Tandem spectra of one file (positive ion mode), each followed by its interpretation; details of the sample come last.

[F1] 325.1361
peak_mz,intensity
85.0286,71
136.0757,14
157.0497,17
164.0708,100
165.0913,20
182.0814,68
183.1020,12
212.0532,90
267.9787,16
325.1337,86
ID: Low-mass fragments fit 85.0286 C4H5O2+. Retention time: 142 s.

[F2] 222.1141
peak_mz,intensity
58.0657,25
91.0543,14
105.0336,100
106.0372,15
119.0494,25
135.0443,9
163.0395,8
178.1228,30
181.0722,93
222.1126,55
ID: Low-mass fragments fit 91.0543 C7H7+, 58.0657 C3H8N+. Retention time: 276 s.

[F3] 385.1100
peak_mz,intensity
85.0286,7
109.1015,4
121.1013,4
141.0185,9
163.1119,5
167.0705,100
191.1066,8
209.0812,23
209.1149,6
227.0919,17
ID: Candidate ion formulas, none certain: C15H22NaO10+ (score 0.64, explains 97%). Top candidate: [M+Na]+ of C15H22O10. Assuming C15H22NaO10+: assigned ions: 227.0919 C11H15O5+, 209.1149 C10H18NaO3+, 209.0812 C11H13O4+, 191.1066 C12H15O2+, 167.0705 C9H11O3+, 163.1119 C11H15O+, 141.0185 C6H5O4+, 121.1013 C9H13+, 109.1015 C8H13+, 85.0286 C4H5O2+. Retention time: 180 s.

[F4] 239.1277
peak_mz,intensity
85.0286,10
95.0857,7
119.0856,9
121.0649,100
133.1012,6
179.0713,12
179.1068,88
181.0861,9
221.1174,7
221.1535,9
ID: Ion C13H19O4+, likely [M+H]+ of C13H18O4; structure open. (p = 0.81). Retention time: 185 s.
Peak formulas, by exact mass: 85.0286 C4H5O2+ loss of C9H14O2; 95.0857 C7H11+ loss of C6H8O4; 119.0856 C9H11+ loss of C4H8O4; 121.0649 C8H9O+ loss of C5H10O3; 133.1012 C10H13+ loss of C3H6O4; 179.0713 C10H11O3+ loss of C3H8O; 179.1068 C11H15O2+ loss of C2H4O2; 181.0861 C10H13O3+ loss of C3H6O; 221.1174 C13H17O3+ loss of H2O

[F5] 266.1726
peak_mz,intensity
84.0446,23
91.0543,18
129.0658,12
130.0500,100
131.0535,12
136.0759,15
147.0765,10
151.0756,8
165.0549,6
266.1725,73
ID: Ion C13H25NNaO3+, likely [M+Na]+ of C13H25NO3; structure open. Another ion of the same compound would help confirm this. (p = 0.78). Retention time: 225 s.
Peak formulas, by exact mass: 84.0446 C4H6NO+ loss of C9H19NaO2; 91.0543 C7H7+ loss of C6H18NNaO3; 130.0500 C5H8NO3+ loss of C8H17Na; 136.0759 C8H10NO+ loss of C5H15NaO2; 266.1725 precursor

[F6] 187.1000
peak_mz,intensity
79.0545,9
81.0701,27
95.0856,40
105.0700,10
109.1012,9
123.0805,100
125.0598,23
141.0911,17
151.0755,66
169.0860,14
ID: Low-mass fragments fit 109.1012 C8H13+, 95.0856 C7H11+, 81.0701 C6H9+, 79.0545 C6H7+. Retention time: 146 s.

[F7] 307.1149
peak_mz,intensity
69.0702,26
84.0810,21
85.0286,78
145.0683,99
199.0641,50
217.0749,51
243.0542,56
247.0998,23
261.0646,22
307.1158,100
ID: Low-mass fragments fit 85.0286 C4H5O2+, 84.0810 C5H10N+, 69.0702 C5H9+. Commonly read as 84.0810 (lysine or pipecolate immonium), though other structures fit. Retention time: 147 s.

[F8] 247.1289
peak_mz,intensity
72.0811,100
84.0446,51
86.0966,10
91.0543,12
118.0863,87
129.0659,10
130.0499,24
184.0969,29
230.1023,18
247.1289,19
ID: Tentatively gamma-glutamylvaline, CC(C)C(NC(=O)CCC(N)C(=O)O)C(=O)O (C10H18N2O5, [M+H]+). (p = 0.70). Retention time: 33 s.
Peak formulas, by exact mass: 72.0811 C4H10N+ loss of C6H9NO5; 84.0446 C4H6NO+ loss of C6H13NO4; 86.0966 C5H12N+ loss of C5H7NO5; 91.0543 C7H7+ loss of C3H12N2O5; 118.0863 C5H12NO2+ loss of C5H7NO3; 129.0659 C5H9N2O2+ loss of C5H10O3; 130.0499 C5H8NO3+ loss of C5H11NO2; 184.0969 C9H14NO3+ loss of CH5NO2; 230.1023 C10H16NO5+ loss of NH3; 247.1289 precursor
Chance of each structure for C10H18N2O5 [M+H]+: gamma-glutamylvaline, CC(C)C(NC(=O)CCC(N)C(=O)O)C(=O)O (70%); 2-amino-5-[[(1S)-1-carboxybutyl]amino]-5-oxopentanoic acid, CCCC(NC(=O)CCC(N)C(=O)O)C(=O)O (4%); something else (26%)

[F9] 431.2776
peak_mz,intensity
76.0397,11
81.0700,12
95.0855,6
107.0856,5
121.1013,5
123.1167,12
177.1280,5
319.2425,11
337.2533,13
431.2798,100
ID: Low-mass fragments fit 123.1167 C9H15+, 121.1013 C9H13+, 107.0856 C8H11+, 95.0855 C7H11+, 81.0700 C6H9+, 76.0397 C2H6NO2+. Retention time: 259 s.

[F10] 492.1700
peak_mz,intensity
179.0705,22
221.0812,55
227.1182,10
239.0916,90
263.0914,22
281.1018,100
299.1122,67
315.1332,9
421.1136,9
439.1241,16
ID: Tentative composition C20H30NO13+. (p = 0.70). Retention time: 167 s.
Peak formulas, by exact mass: 179.0705 C10H11O3+; 221.0812 C12H13O4+; 239.0916 C12H15O5+; 263.0914 C14H15O5+; 281.1018 C14H17O6+; 299.1122 C14H19O7+ loss of C6H11NO6; 421.1136 C20H21O10+ loss of H9NO3; 439.1241 C20H23O11+ loss of 2 H2O + NH3

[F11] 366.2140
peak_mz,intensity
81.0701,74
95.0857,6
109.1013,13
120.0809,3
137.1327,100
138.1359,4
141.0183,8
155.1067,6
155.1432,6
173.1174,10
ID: Ion C16H32NO8+, likely [M+NH4]+ of C16H28O8; structure open. (p = 0.86). Retention time: 135 s.
Peak formulas, by exact mass: 81.0701 C6H9+; 95.0857 C7H11+; 109.1013 C8H13+; 137.1327 C10H17+; 141.0183 C6H5O4+; 155.1067 C9H15O2+; 155.1432 C10H19O+; 173.1174 C9H17O3+ loss of C7H15NO5

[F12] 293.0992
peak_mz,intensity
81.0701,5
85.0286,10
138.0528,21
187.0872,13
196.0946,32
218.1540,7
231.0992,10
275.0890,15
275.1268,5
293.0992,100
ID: Mass differences fit H2O to 275.0890. Low-mass fragments fit 85.0286 C4H5O2+, 81.0701 C6H9+. Candidate ion formulas, none certain: C13H18NaO6+ (score 0.48, explains 69%). Retention time: 141 s.

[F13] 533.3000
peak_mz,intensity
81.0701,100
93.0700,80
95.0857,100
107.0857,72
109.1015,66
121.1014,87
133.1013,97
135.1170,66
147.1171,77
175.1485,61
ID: Low-mass fragments fit 147.1171 C11H15+, 135.1170 C10H15+, 133.1013 C10H13+, 121.1014 C9H13+, 109.1015 C8H13+, 107.0857 C8H11+, 95.0857 C7H11+, 93.0700 C7H9+, 81.0701 C6H9+. Retention time: 180 s.

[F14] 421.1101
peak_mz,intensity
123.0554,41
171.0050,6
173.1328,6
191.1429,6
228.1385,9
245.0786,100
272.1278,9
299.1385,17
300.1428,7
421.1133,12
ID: Tentative composition C18H22NaO10+. Another ion of the same compound would help confirm this. (p = 0.86). Retention time: 198 s.
Peak formulas, by exact mass: 173.1328 C13H17+; 191.1429 C13H19O+; 245.0786 C12H14NaO4+ loss of C6H8O6; 421.1133 precursor

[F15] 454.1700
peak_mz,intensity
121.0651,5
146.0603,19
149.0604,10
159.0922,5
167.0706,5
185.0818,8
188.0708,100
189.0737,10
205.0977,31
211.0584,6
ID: Low-mass fragments fit 159.0922 C10H11N2+, 121.0651 C8H9O+. Retention time: 63 s.

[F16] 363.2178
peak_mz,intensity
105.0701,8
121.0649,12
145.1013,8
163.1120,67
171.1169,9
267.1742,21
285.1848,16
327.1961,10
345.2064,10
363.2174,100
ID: Ion C21H31O5+, likely [M+H]+ of C21H30O5; structure open. Class: Steroids and steroid derivatives. (p = 0.97). Retention time: 183 s.
Peak formulas, by exact mass: 105.0701 C8H9+; 121.0649 C8H9O+; 145.1013 C11H13+; 163.1120 C11H15O+; 171.1169 C13H15+ loss of C8H16O5; 267.1742 C19H23O+ loss of C2H8O4; 285.1848 C19H25O2+ loss of C2H6O3; 327.1961 C21H27O3+ loss of 2 H2O; 345.2064 C21H29O4+ loss of H2O; 363.2174 precursor
Chance of each structure for C21H30O5 [M+H]+: CC12CCC(=O)C=C1CCC1C2C(=O)CC2(C)C1CCC2(O)C(O)CO (16%); CC(=O)C1C(O)C(O)C2C3CCC4=CC(=O)CCC4(C)C3C(O)CC12C (3%); CC12CCC(=O)C=C1CCC1C2C(=O)CC2(C)C(C(O)CO)CCC12O (3%); something else (78%)

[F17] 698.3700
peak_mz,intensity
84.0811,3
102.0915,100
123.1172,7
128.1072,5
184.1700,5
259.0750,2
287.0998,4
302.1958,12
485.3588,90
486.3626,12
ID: Low-mass fragments fit 128.1072 C7H14NO+, 123.1172 C9H15+, 102.0915 C5H12NO+. Retention time: 95 s.

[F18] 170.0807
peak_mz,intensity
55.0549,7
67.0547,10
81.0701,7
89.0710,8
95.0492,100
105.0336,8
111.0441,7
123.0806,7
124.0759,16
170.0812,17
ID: Ion C8H12NO3+, likely [M+H]+ of C8H11NO3; structure open. (p = 0.81). Retention time: 87 s.
Peak formulas, by exact mass: 55.0549 C4H7+ loss of C4H5NO3; 67.0547 C5H7+ loss of C3H5NO3; 81.0701 C6H9+ loss of C2H3NO3; 95.0492 C6H7O+ loss of C2H5NO2; 105.0336 C7H5O+ loss of CH7NO2; 111.0441 C6H7O2+ loss of C2H5NO; 124.0759 C7H10NO+ loss of CH2O2; 170.0812 precursor
Chance of each structure for C8H11NO3 [M+H]+: 2-[[(2E,4E)-hexa-2,4-dienoyl]amino]acetic acid, CC=CC=CC(=O)NCC(=O)O (in silico) (15%); something else (85%)

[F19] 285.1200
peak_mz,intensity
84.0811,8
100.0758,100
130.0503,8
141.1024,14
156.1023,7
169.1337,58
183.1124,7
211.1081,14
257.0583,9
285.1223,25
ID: Low-mass fragments fit 156.1023 C8H14NO2+, 130.0503 C5H8NO3+, 100.0758 C5H10NO+, 84.0811 C5H10N+. Candidate ion formulas, none certain: C11H17N4O5+ (score 0.14, explains 87%). Retention time: 46 s.

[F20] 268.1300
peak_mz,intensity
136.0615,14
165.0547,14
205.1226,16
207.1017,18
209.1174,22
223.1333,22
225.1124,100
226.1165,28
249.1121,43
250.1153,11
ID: Not annotated. Retention time: 273 s.

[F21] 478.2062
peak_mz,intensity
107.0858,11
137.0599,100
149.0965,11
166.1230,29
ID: Low-mass fragments fit 166.1230 C10H16NO+, 149.0965 C10H13O+, 107.0858 C8H11+. Retention time: 131 s.

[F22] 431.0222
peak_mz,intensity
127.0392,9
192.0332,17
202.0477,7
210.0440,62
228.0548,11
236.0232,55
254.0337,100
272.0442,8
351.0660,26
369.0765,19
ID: Mass differences fit SO3 to 351.0660. Candidate ion formulas, none certain: C15H15N2O9S2+ (score 0.62, explains 86%). Top candidate: [M+H]+ of C15H14N2O9S2. Assuming C15H15N2O9S2+: fragment formulas: 351.0660 C15H15N2O6S+, 236.0232 C7H10NO6S+, 192.0332 C6H10NO4S+, 127.0392 C6H7O3+. Retention time: 90 s.

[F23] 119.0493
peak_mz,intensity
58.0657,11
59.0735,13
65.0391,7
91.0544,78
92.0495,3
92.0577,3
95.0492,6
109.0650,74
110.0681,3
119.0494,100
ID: The ion is C8H7O+. Retention time: 143 s.

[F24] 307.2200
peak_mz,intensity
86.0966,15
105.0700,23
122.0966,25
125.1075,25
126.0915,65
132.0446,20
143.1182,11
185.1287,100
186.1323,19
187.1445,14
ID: Low-mass fragments fit 125.1075 C7H13N2+, 122.0966 C8H12N+, 105.0700 C8H9+, 86.0966 C5H12N+. Retention time: 50 s.

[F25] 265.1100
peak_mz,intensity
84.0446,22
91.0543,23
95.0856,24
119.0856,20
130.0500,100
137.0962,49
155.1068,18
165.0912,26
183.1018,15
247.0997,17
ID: Mass differences fit H2O to 247.0997. Low-mass fragments fit 119.0856 C9H11+, 95.0856 C7H11+, 91.0543 C7H7+, 84.0446 C4H6NO+. Commonly read as 91.0543 (benzyl or tropylium), 84.0446 (glutamate or glutamine fragment), though other structures fit. Retention time: 132 s.

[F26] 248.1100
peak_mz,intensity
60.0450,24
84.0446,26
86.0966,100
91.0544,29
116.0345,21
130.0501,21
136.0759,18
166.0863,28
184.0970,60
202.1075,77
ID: Low-mass fragments fit 136.0759 C8H10NO+, 91.0544 C7H7+, 86.0966 C5H12N+, 84.0446 C4H6NO+, 60.0450 C2H6NO+. Commonly read as 136.0759 (tyrosine immonium), 91.0544 (benzyl or tropylium), 86.0966 (leucine or isoleucine immonium), though other structures fit. Retention time: 123 s.

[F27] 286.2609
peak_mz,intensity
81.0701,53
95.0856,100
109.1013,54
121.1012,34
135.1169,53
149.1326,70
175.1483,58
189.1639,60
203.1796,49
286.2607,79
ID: The ion is C21H33+. The selected precursor is its M+1 isotope peak. (p = 0.98). Retention time: 250 s.

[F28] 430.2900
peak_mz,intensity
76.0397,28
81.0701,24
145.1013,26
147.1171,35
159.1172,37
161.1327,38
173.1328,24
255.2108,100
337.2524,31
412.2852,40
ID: Low-mass fragments fit 173.1328 C13H17+, 161.1327 C12H17+, 159.1172 C12H15+, 147.1171 C11H15+, 145.1013 C11H13+, 81.0701 C6H9+, 76.0397 C2H6NO2+. Retention time: 233 s.

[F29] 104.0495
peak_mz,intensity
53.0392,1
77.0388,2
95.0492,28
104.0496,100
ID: Tentative composition C7H6N+. Retention time: 3 s.

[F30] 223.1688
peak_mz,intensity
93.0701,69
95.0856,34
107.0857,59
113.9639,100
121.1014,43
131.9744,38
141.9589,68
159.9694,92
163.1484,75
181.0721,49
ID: The ion is C14H23O2+. (p = 0.98). Retention time: 244 s.
Peak formulas, by exact mass: 93.0701 C7H9+ loss of C7H14O2; 95.0856 C7H11+ loss of C7H12O2; 107.0857 C8H11+ loss of C6H12O2; 121.1014 C9H13+ loss of C5H10O2; 163.1484 C12H19+ loss of C2H4O2

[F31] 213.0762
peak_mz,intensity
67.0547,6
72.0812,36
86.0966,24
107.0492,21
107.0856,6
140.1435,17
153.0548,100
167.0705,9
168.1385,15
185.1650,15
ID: Mass differences fit C2H4O2 to 153.0548. Low-mass fragments fit 153.0548 C8H9O3+, 107.0856 C8H11+, 67.0547 C5H7+. Retention time: 154 s.

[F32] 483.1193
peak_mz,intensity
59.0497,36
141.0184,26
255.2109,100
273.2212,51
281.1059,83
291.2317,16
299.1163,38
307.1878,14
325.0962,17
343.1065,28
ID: Low-mass fragments fit 59.0497 C3H7O+. Retention time: 233 s.

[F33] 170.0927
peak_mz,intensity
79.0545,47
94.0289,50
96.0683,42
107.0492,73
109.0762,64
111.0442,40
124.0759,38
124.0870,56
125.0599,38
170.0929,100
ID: Ion C7H12N3O2+, likely [M+H]+ of C7H11N3O2; structure open. (p = 0.84). Retention time: 47 s.
Peak formulas, by exact mass: 79.0545 C6H7+ loss of CH5N3O2; 94.0289 C5H4NO+ loss of C2H8N2O; 109.0762 C6H9N2+ loss of CH3NO2; 111.0442 C6H7O2+ loss of CH5N3; 124.0870 C6H10N3+ loss of CH2O2; 170.0929 precursor
Chance of each structure for C7H11N3O2 [M+H]+: 1-Methyl-L-histidine, Cn1cnc(CC(N)C(=O)O)c1 (10%); Ipronidazole, CC(C)c1ncc([N+](=O)[O-])n1C (5%); 3-methylhistidine, Cn1cncc1CC(N)C(=O)O (5%); something else (80%)

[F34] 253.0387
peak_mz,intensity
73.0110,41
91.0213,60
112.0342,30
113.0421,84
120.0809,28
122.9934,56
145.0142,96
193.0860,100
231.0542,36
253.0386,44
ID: Low-mass fragments fit 145.0142 C5H5O5+, 120.0809 C8H10N+. Commonly read as 120.0809 (phenylalanine immonium), though other structures fit. Retention time: 141 s.

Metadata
Organism or sample type: Homo sapiens
Acquired on: Q Exactive
Sample metadata: material: urine; extract: methanol; clinical group: healthy; method: C18 positive ESI, Q Exactive
Dataset: Amerindians UrbanizationGradient
MassIVE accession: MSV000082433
